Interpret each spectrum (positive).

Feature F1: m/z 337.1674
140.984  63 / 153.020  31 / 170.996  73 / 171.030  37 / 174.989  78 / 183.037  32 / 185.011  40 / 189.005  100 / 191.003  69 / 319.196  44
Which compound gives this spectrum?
Reads as metal adduct ion. A better scan would help confirm this. Estimated probability 0.70. Retention 8.1 min.

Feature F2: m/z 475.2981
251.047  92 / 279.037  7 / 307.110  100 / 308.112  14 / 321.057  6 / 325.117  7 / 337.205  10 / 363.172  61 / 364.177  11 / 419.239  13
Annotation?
[M+H]+ of C28H43O4P; best candidate, uncertain: bis(2,4-ditert-butylphenyl) hydrogen phosphate, CC(C)(C)c1ccc(OP(=O)(O)Oc2ccc(C(C)(C)C)cc2C(C)(C)C)c(C(C)(C)C)c1. Class: Organic phosphoric acids and derivatives. A better scan would help confirm this. Estimated probability 0.54. Retention 8.3 min.
Ranked candidates for C28H43O4P [M+H]+: bis(2,4-ditert-butylphenyl) hydrogen phosphate, CC(C)(C)c1ccc(OP(=O)(O)Oc2ccc(C(C)(C)C)cc2C(C)(C)C)c(C(C)(C)C)c1 (0.54) | something else (0.46)

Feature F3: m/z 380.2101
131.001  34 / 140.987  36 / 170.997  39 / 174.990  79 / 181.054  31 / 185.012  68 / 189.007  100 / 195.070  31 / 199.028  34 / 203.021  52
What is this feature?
Reads as metal adduct ion. Estimated probability 0.60. Retention 8.6 min.

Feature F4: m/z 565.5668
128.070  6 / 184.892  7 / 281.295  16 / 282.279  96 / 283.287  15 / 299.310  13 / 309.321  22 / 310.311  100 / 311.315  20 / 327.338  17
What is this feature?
[M+H]+ of C36H72N2O2; probably N-[2-(hexadecanoylamino)ethyl]octadecanamide, CCCCCCCCCCCCCCCCCC(=O)NCCNC(=O)CCCCCCCCCCCCCCC or a near isomer. A better scan would help confirm this. Estimated probability 0.74. Retention 9.1 min.
Ranked candidates for C36H72N2O2 [M+H]+: N-[2-(hexadecanoylamino)ethyl]octadecanamide, CCCCCCCCCCCCCCCCCC(=O)NCCNC(=O)CCCCCCCCCCCCCCC (0.74) | something else (0.26)

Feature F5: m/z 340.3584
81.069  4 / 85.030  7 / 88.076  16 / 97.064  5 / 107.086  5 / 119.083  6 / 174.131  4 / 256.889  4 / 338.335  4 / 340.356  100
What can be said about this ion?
Ion formula probably C22H46NO+. A better scan would help confirm this. Retention 9.5 min.

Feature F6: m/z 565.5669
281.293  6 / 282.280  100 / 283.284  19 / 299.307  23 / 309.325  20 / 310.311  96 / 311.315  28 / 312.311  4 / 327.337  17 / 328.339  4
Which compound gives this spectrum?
Main product ions: 310.311 C20H40NO+, 282.280 C18H36NO+. [M+H]+ of C36H72N2O2; probably N-[2-(hexadecanoylamino)ethyl]octadecanamide, CCCCCCCCCCCCCCCCCC(=O)NCCNC(=O)CCCCCCCCCCCCCCC or a near isomer. Estimated probability 0.73. Retention 9.7 min.
Ranked candidates for C36H72N2O2 [M+H]+: N-[2-(hexadecanoylamino)ethyl]octadecanamide, CCCCCCCCCCCCCCCCCC(=O)NCCNC(=O)CCCCCCCCCCCCCCC (0.73) | something else (0.27)

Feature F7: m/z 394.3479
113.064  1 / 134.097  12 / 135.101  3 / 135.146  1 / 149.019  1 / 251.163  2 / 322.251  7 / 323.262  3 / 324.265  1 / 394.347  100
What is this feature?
[M+H]+ of C28H43N; best candidate, uncertain: DODPA, CC(C)(C)CC(C)(C)c1ccc(Nc2ccc(C(C)(C)CC(C)(C)C)cc2)cc1. A better scan would help confirm this. Estimated probability 0.63. Retention 9.9 min.
Ranked candidates for C28H43N [M+H]+: DODPA, CC(C)(C)CC(C)(C)c1ccc(Nc2ccc(C(C)(C)CC(C)(C)C)cc2)cc1 (0.63) | something else (0.37)

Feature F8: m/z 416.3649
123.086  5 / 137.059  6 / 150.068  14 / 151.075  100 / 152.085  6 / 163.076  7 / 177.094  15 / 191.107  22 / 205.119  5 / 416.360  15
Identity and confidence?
Formula candidates: C24H51NO2P+ (score 0.18, explains 47%). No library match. Retention 10.3 min.

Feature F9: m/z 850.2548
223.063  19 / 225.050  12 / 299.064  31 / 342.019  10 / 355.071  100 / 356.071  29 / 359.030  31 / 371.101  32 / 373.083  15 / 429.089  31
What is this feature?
Reads as siloxane background ion. Estimated probability 0.95. Retention 10.4 min.

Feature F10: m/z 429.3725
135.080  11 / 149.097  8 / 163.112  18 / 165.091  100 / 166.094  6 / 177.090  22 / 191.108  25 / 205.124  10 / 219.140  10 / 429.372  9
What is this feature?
Ion formula C29H49O2+; adduct and structure open. A better scan would help confirm this. Estimated probability 0.97. Retention 10.6 min.

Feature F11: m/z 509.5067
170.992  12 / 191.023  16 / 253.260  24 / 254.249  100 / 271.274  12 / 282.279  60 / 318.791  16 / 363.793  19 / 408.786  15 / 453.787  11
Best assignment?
Ion formula probably C32H65N2O2+. A better scan would help confirm this. Estimated probability 0.74. Retention 10.6 min.

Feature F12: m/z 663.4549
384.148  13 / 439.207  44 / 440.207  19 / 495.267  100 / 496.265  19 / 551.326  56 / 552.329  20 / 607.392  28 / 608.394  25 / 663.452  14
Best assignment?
Mass differences fit C4H8 to 607.392. Main product ions: 607.392 C38H56O4P+, 551.326 C34H48O4P+, 495.267 C30H40O4P+. [M+H]+ of C42H63O4P, probably Tris(2,4-di-tert-butylphenyl)phosphate, CC(C)(C)c1ccc(OP(=O)(Oc2ccc(C(C)(C)C)cc2C(C)(C)C)Oc2ccc(C(C)(C)C)cc2C(C)(C)C)c(C(C)(C)C)c1. Class: Organic phosphoric acids and derivatives. Estimated probability 0.82. Retention 11.1 min.
Ranked candidates for C42H63O4P [M+H]+: Tris(2,4-di-tert-butylphenyl)phosphate, CC(C)(C)c1ccc(OP(=O)(Oc2ccc(C(C)(C)C)cc2C(C)(C)C)Oc2ccc(C(C)(C)C)cc2C(C)(C)C)c(C(C)(C)C)c1 (0.82) | something else (0.18)

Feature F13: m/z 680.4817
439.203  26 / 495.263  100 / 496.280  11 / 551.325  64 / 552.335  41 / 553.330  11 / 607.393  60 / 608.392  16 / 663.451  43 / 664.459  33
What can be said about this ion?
Fragment formulas: 663.451 C42H64O4P+, 607.393 C38H56O4P+, 495.263 C30H40O4P+, 439.203 C26H32O4P+. [M+NH4]+ of C42H63O4P, probably Tris(2,4-di-tert-butylphenyl)phosphate, CC(C)(C)c1ccc(OP(=O)(Oc2ccc(C(C)(C)C)cc2C(C)(C)C)Oc2ccc(C(C)(C)C)cc2C(C)(C)C)c(C(C)(C)C)c1. Estimated probability 0.79. Retention 11.2 min.
Ranked candidates for C42H63O4P [M+NH4]+: Tris(2,4-di-tert-butylphenyl)phosphate, CC(C)(C)c1ccc(OP(=O)(Oc2ccc(C(C)(C)C)cc2C(C)(C)C)Oc2ccc(C(C)(C)C)cc2C(C)(C)C)c(C(C)(C)C)c1 (0.79) | something else (0.21)

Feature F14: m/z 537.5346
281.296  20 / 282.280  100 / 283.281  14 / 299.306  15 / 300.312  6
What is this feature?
Main product ions: 282.280 C18H36NO+, 281.296 C18H37N2+. Tentatively N-[2-(hexadecanoylamino)ethyl]hexadecanamide, CCCCCCCCCCCCCCCC(=O)NCCNC(=O)CCCCCCCCCCCCCCC or a related isomer (C34H68N2O2, [M+H]+). Estimated probability 0.68. Retention 11.3 min.
Ranked candidates for C34H68N2O2 [M+H]+: N-[2-(hexadecanoylamino)ethyl]hexadecanamide, CCCCCCCCCCCCCCCC(=O)NCCNC(=O)CCCCCCCCCCCCCCC (0.68) | something else (0.32)

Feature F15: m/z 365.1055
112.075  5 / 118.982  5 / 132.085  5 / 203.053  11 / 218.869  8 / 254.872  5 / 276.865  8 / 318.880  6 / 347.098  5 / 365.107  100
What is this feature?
Mass differences fit C6H10O5 to 203.053. Ion formula probably C12H22NaO11+. A better scan would help confirm this. Retention 12.1 min.

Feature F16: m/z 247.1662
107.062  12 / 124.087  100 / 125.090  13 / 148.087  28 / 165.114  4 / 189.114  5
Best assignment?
Ion formula C12H19N6+; adduct and structure open. A better scan would help confirm this. Estimated probability 0.97. Retention 12.2 min.

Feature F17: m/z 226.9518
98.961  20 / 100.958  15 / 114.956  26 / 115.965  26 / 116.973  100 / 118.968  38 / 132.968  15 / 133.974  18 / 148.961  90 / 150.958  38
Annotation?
Reads as inorganic or metal-containing ion. Estimated probability 0.80. Retention 12.2 min.

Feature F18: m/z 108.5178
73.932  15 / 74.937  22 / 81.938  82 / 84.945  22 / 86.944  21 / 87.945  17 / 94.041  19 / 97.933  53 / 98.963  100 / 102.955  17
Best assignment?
Reads as inorganic or metal-containing ion. A better scan would help confirm this. Estimated probability 0.76. Retention 12.2 min.

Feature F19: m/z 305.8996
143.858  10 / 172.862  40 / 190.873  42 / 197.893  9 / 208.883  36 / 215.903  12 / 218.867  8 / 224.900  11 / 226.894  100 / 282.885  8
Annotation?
Reads as inorganic or metal-containing ion. Estimated probability 0.80. Retention 12.3 min.

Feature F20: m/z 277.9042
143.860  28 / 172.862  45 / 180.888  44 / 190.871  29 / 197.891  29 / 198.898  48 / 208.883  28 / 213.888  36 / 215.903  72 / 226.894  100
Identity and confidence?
Reads as inorganic or metal-containing ion. Estimated probability 0.80. Retention 12.4 min.

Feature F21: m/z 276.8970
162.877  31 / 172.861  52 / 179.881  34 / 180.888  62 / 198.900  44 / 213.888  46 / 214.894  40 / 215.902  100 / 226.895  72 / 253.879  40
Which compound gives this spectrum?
Reads as inorganic or metal-containing ion. Estimated probability 0.80. Retention 12.4 min.

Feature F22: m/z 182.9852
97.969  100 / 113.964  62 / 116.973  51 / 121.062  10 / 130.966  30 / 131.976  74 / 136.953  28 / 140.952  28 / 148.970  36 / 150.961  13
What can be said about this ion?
Reads as inorganic or metal-containing ion. Estimated probability 0.80. Retention 12.5 min.

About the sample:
Organism or sample type: Homo sapiens
Mass spectrometer: maXis
Sample metadata: material: breast milk; clinical group: healthy; method: positive ESI, C18 RP-UPLC, maXis Impact, 5 uL injection; extract: methanol-water (4:1)
